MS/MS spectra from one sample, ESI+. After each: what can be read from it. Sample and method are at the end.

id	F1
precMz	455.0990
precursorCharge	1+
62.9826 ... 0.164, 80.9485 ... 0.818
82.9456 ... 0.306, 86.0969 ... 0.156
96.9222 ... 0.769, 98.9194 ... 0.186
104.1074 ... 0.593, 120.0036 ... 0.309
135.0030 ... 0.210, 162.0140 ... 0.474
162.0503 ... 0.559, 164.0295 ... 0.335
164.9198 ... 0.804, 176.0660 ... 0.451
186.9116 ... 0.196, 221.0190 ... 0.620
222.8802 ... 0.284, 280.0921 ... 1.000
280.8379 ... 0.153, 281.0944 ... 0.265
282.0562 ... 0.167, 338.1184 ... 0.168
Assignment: Reads as inorganic or metal-containing ion. A better scan would help confirm this. Estimated probability 0.77. It comes off at 0.4 min.

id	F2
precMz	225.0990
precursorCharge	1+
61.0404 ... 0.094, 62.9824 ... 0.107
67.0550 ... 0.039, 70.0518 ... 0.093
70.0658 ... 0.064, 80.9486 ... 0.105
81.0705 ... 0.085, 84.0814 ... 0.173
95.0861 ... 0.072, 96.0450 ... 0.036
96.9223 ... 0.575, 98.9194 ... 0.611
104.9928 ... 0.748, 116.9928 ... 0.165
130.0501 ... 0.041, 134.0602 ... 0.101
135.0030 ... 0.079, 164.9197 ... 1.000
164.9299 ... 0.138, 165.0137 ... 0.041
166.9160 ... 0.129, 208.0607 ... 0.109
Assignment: Reads as inorganic or metal-containing ion. A better scan would help confirm this. Estimated probability 0.78. It comes off at 0.4 min.

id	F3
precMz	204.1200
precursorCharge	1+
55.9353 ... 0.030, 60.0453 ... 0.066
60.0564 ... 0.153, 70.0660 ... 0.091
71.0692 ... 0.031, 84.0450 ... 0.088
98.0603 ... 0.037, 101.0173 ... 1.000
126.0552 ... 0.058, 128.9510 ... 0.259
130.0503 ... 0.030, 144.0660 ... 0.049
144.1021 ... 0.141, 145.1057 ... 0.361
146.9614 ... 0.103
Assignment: Reads as inorganic or metal-containing ion. A better scan would help confirm this. Estimated probability 0.78. It comes off at 0.4 min.

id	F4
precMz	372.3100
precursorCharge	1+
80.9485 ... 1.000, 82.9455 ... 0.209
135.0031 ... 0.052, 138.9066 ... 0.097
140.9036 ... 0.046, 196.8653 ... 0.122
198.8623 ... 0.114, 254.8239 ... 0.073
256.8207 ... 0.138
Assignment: Ion formula probably C21H42NO4+. A better scan would help confirm this. Some main peaks are unassigned, so the spectrum may be mixed. It comes off at 0.4 min.

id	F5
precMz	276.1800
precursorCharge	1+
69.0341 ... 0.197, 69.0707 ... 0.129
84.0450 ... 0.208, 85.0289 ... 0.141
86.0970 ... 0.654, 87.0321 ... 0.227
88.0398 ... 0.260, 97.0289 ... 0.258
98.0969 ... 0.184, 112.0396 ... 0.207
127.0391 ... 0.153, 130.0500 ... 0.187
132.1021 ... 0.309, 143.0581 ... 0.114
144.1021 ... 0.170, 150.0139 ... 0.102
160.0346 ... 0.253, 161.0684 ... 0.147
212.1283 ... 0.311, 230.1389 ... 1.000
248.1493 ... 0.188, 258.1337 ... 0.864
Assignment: Reads as inorganic or metal-containing ion. A better scan would help confirm this. Estimated probability 0.78. It comes off at 0.4 min.

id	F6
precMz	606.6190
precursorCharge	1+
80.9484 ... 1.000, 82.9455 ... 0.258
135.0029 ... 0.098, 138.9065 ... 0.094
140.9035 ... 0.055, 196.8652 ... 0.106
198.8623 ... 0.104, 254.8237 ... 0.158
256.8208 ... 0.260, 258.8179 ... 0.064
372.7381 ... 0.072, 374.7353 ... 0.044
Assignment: Reads as inorganic or metal-containing ion. Estimated probability 0.80. It comes off at 0.4 min.

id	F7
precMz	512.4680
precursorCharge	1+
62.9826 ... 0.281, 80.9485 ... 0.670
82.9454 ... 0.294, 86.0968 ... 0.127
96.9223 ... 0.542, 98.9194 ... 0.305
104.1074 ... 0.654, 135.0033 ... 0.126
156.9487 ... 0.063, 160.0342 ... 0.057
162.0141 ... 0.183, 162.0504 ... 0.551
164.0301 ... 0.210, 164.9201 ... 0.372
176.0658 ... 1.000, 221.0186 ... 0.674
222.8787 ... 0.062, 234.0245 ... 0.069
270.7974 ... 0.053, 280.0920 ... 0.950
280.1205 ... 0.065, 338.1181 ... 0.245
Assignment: Fragments with one fitting formula: 104.1074 C5H14NO+, 86.0968 C5H12N+. It comes off at 0.4 min.

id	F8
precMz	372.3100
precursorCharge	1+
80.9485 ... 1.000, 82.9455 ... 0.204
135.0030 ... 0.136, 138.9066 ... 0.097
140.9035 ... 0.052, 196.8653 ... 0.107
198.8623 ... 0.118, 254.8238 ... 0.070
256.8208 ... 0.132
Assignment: Ion formula probably C21H42NO4+. A better scan would help confirm this. Some main peaks are unassigned, so the spectrum may be mixed. It comes off at 0.4 min.

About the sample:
Organism or sample type: Papio
Mass spectrometer: Q Exactive
Preparation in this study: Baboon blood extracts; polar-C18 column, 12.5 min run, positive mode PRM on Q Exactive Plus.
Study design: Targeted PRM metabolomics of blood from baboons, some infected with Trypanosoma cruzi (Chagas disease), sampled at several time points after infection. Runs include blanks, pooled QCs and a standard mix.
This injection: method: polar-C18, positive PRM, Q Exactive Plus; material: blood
Study: Massive UTEP BB Pos PRM 04192019
